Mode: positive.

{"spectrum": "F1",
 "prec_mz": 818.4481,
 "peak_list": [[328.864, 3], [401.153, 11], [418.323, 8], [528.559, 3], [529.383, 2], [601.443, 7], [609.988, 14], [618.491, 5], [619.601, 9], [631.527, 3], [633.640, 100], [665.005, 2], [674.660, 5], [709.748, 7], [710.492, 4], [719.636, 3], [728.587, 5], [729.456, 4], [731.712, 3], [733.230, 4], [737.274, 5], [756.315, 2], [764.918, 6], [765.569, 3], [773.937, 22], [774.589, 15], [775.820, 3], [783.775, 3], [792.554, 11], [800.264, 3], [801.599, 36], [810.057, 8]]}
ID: Ion formula probably C40H68NO16+. A better scan would help confirm this. Much of the strong signal is not assigned to this ion. Elutes at 1025 s.

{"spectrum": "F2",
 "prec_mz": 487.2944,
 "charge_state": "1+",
 "peak_list": [[128.953, 4], [164.920, 3], [185.134, 2], [263.046, 8, "C13H12O4P+"], [319.108, 51, "C17H20O4P+ (C12H24 lost)"], [375.170, 100, "C21H28O4P+ (C8H16 lost)"], [418.389, 2], [431.232, 3], [471.086, 2]]}
ID: Tentatively CC(C)(C)c1cc2c(c(C(C)(C)C)c1)OP(=O)(O)Oc1c(cc(C(C)(C)C)cc1C(C)(C)C)C2 (C29H43O4P, [M+H]+). Elutes at 1069 s.
Possible structures for C29H43O4P [M+H]+ (probability): CC(C)(C)c1cc2c(c(C(C)(C)C)c1)OP(=O)(O)Oc1c(cc(C(C)(C)C)cc1C(C)(C)C)C2: 53%; CC(C)(C)c1ccc2c(C(C)(C)C)c1Cc1c(C(C)(C)C)ccc(c1C(C)(C)C)OP(=O)(O)O2: 4%; COP1(=O)Oc2c(cc(C(C)(C)C)cc2C(C)(C)C)-c2cc(C(C)(C)C)cc(C(C)(C)C)c2O1: 4%; CC(C)(C)c1cc2c(c(C(C)(C)C)c1)Cc1c(cc(C(C)(C)C)cc1C(C)(C)C)OP(=O)(O)O2: 4%; none of these: 35%

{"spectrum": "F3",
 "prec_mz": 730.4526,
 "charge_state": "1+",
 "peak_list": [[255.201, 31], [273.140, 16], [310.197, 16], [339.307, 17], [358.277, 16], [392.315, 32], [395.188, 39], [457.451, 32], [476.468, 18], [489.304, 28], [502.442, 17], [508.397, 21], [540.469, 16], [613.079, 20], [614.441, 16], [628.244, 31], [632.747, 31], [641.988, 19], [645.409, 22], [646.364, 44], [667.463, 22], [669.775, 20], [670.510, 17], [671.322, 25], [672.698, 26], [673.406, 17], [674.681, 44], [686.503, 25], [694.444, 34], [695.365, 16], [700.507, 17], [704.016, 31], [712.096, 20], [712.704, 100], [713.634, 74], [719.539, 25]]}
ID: Ion formula probably C40H70Cl2NO6+. This ion alone may not settle the call. Much of the strong signal is not assigned to this ion. Elutes at 1259 s.

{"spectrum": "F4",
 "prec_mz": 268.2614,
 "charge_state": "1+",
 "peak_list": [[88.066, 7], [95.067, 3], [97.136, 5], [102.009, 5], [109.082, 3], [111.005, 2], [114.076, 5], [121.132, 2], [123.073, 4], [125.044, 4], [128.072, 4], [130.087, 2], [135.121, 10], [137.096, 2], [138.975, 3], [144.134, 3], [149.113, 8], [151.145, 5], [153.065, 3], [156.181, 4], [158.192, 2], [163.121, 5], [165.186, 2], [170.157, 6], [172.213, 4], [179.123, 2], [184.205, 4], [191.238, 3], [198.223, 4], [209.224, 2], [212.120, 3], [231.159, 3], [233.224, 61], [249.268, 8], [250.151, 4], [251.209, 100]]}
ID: Ion formula probably C17H34NO+. A better scan would help confirm this. Much of the strong signal is not assigned to this ion. Elutes at 1445 s.

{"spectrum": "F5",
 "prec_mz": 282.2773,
 "peak_list": [[95.085, 3, "C7H11+ (C11H25NO lost)"], [97.064, 2, "C6H9O+ (C12H27N lost)"], [97.101, 4, "C7H13+ (C11H23NO lost)"], [100.075, 2, "C5H10NO+ (C13H26 lost)"], [107.085, 1, "C8H11+ (C10H25NO lost)"], [109.101, 3, "C8H13+ (C10H23NO lost)"], [111.080, 1, "C7H11O+ (C11H25N lost)"], [111.116, 3, "C8H15+ (C10H21NO lost)"], [114.091, 5, "C6H12NO+ (C12H24 lost)"], [121.101, 2, "C9H13+ (C9H23NO lost)"], [123.116, 2, "C9H15+ (C9H21NO lost)"], [125.095, 1, "C8H13O+ (C10H23N lost)"], [125.132, 1, "C9H17+ (C9H19NO lost)"], [128.107, 3, "C7H14NO+ (C11H22 lost)"], [135.116, 4, "C10H15+ (C8H21NO lost)"], [137.132, 2, "C10H17+ (C8H19NO lost)"], [139.111, 1, "C9H15O+ (C9H21N lost)"], [142.122, 3, "C8H16NO+ (C10H20 lost)"], [149.132, 4, "C11H17+ (C7H19NO lost)"], [151.148, 2, "C11H19+ (C7H17NO lost)"], [153.127, 1, "C10H17O+ (C8H19N lost)"], [156.138, 3, "C9H18NO+ (C9H18 lost)"], [163.148, 3], [167.143, 1, "C11H19O+ (C7H17N lost)"], [170.154, 2, "C10H20NO+ (C8H16 lost)"], [177.163, 2], [184.169, 2, "C11H22NO+ (C7H14 lost)"], [191.179, 2], [198.185, 2, "C12H24NO+ (C6H12 lost)"], [212.201, 2, "C13H26NO+ (C5H10 lost)"], [226.216, 2, "C14H28NO+ (C4H8 lost)"], [246.229, 3], [247.242, 17, "C18H31+ (H2O + NH3 lost)"], [264.239, 4], [265.253, 17, "C18H33O+ (NH3 lost)"], [282.278, 100, "C18H36NO+ (precursor)"]]}
ID: Tentatively the lipid FA 18:1 amide (C18H35NO, [M+H]+). Elutes at 1272 s.

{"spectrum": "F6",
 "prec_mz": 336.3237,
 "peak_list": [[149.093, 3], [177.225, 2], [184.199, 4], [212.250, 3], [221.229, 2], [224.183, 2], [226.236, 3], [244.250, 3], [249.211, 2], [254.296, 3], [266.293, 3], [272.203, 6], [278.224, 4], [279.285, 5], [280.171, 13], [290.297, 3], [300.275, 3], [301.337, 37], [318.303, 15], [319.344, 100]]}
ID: Composition C22H42NO+; not identified further. A better scan would help confirm this. Much of the strong signal is not assigned to this ion. Elutes at 1262 s.

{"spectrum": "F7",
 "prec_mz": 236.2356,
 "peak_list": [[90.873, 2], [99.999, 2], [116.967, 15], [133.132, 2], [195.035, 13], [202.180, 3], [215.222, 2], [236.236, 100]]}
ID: Ion formula probably C16H30N+. This ion alone may not settle the call. Elutes at 1221 s.

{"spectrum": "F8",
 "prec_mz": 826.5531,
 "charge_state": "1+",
 "peak_list": [[95.086, 5, "C7H11+"], [120.966, 19], [124.036, 10, "C4H7NNaO2+"], [198.853, 4], [222.013, 100, "C4H10NNaO6P+"], [236.777, 4], [341.303, 13, "C21H41O3+"], [465.004, 5], [585.776, 4], [605.549, 49, "C39H73O4+"], [627.531, 40], [643.187, 4], [677.278, 4], [826.550, 5, "C43H82NNaO10P+ (precursor)"]]}
ID: Ion formula probably C43H82NNaO10P+. Elutes at 1088 s.
Possible structures for C43H82NO10P [M+Na]+ (probability): CCCCCCCCC=CCCCCCCCC(=O)OC(COC(=O)CCCCCCCCCCCCCCCCC)COP(=O)(O)OCCNCC(=O)O: 7%; PT(18:0/18:1(9Z)), CCCCCCCCC=CCCCCCCCC(=O)OC(COC(=O)CCCCCCCCCCCCCCCCC)COP(=O)(O)OC(C)C(N)C(=O)O: 6%; none of these: 87%

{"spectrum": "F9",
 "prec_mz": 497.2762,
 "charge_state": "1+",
 "peak_list": [[297.235, 6], [311.239, 4], [437.290, 5], [441.254, 100, "C27H38O3P+ (CH5NaO lost)"], [442.236, 13], [479.385, 13], [480.370, 29]]}
ID: Tentatively bis(2,4-ditert-butylphenyl) hydrogen phosphate, CC(C)(C)c1ccc(OP(=O)(O)Oc2ccc(C(C)(C)C)cc2C(C)(C)C)c(C(C)(C)C)c1 (C28H43O4P, [M+Na]+). Likely class: Organic phosphoric acids and derivatives. This ion alone may not settle the call. Elutes at 1035 s.

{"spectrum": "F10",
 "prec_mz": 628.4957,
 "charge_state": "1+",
 "peak_list": [[97.101, 5, "C7H13+"], [111.116, 5, "C8H15+"], [117.090, 10, "C6H13O2+"], [125.132, 3], [131.070, 3], [133.085, 100, "C6H13O3+"], [140.143, 3], [177.111, 29, "C8H17O4+"], [221.138, 2], [241.253, 4], [285.275, 3], [415.251, 3], [452.971, 2], [515.415, 4]]}
ID: Ion C32H70NO10+, likely [M+NH4]+ of C32H66O10; structure open. Likely class: Organooxygen compounds. Elutes at 1049 s.
Possible structures for C32H66O10 [M+NH4]+ (probability): CCCCCCCCCCCCCCOCCOCCOCCOCCOCCOCCOCCOCCOCCO: 30%; none of these: 70%

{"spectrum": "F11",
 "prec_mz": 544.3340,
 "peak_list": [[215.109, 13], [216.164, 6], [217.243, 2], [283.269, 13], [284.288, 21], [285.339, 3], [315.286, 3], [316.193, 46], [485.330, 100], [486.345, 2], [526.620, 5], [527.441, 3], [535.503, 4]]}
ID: Ion formula probably C28H51NO7P+. A better scan would help confirm this. Elutes at 1208 s.

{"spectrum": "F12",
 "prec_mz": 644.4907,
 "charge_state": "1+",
 "peak_list": [[97.101, 4], [98.042, 2], [105.111, 2], [113.132, 4], [117.090, 12, "C6H13O2+"], [128.952, 3], [131.070, 6, "C6H11O3+"], [133.085, 100, "C6H13O3+"], [159.062, 2], [169.195, 2], [177.111, 25, "C8H17O4+"], [221.138, 4, "C10H21O5+"], [228.849, 2], [260.293, 2], [291.303, 2], [301.266, 2], [319.896, 2], [422.804, 3], [621.566, 2]]}
ID: Tentatively CCCCCCCCCCCCOCCOCCOCCOCCOCCOCCOCCOCCOCCOCCO or a related isomer (C32H66O11, [M+NH4]+). Elutes at 1061 s.
Possible structures for C32H66O11 [M+NH4]+ (probability): CCCCCCCCCCCCOCCOCCOCCOCCOCCOCCOCCOCCOCCOCCO: 68%; none of these: 32%

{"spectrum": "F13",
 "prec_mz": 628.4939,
 "peak_list": [[97.101, 4, "C7H13+"], [111.116, 5, "C8H15+"], [117.090, 10, "C6H13O2+"], [131.070, 3], [133.085, 100, "C6H13O3+"], [135.101, 2], [175.096, 2], [177.112, 39, "C8H17O4+"], [197.227, 3], [221.138, 8, "C10H21O5+"], [241.252, 4], [265.164, 2], [283.174, 2], [285.278, 11, "C18H37O2+"], [327.200, 2], [329.304, 5, "C20H41O3+"], [371.227, 2], [415.252, 7, "C18H39O10+"], [508.276, 3], [583.513, 3], [611.472, 6, "C32H67O10+ (NH3 lost)"]]}
ID: Tentatively CCCCCCCCCCCCCCOCCOCCOCCOCCOCCOCCOCCOCCOCCO or a related isomer (C32H66O10, [M+NH4]+). Likely class: Organooxygen compounds. Elutes at 1352 s.
Possible structures for C32H66O10 [M+NH4]+ (probability): CCCCCCCCCCCCCCOCCOCCOCCOCCOCCOCCOCCOCCOCCO: 31%; none of these: 69%

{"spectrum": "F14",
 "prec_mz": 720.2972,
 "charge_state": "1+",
 "peak_list": [[149.023, 69, "C8H5O3+"], [167.033, 3], [181.065, 2], [184.073, 13, "C9H12O4+•"], [199.075, 33, "C13H11O2+"], [217.085, 19, "C13H13O3+"], [235.096, 62, "C13H15O4+"], [285.150, 2], [303.158, 7, "C18H23O4+"], [383.111, 48, "C21H19O7+"], [401.122, 31, "C21H21O8+"], [433.159, 4], [451.167, 2], [469.184, 17, "C26H29O8+"], [519.259, 5, "C28H39O9+"], [537.253, 2], [617.199, 33, "C34H33O11+ (C5H13NO lost)"], [703.272, 100, "C39H43O12+ (NH3 lost)"]]}
ID: Ion formula probably C39H46NO12+. Elutes at 1177 s.

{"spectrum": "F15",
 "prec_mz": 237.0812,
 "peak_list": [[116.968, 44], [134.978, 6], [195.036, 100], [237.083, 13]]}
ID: Likely calcium adduct ion: CaC8H21O3S+. Elutes at 1419 s.

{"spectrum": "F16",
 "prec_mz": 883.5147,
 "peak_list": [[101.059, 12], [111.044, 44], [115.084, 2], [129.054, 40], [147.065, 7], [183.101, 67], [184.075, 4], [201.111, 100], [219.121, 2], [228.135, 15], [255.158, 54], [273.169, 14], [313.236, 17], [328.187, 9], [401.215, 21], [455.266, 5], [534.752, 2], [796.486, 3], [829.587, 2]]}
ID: Low-mass fragments fit 129.054 C6H9O3+, 111.044 C6H7O2+, 101.059 C5H9O2+. No confident formula. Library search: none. Elutes at 1456 s.

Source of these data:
Species: Homo sapiens
MS platform: LTQ Orbitrap Velos
Material: Calu-3 2B4 cells
Treatment: MERS-CoV delta35 mutant infection
Time: 12 hours
Method: lipidomics, positive mode
Dataset: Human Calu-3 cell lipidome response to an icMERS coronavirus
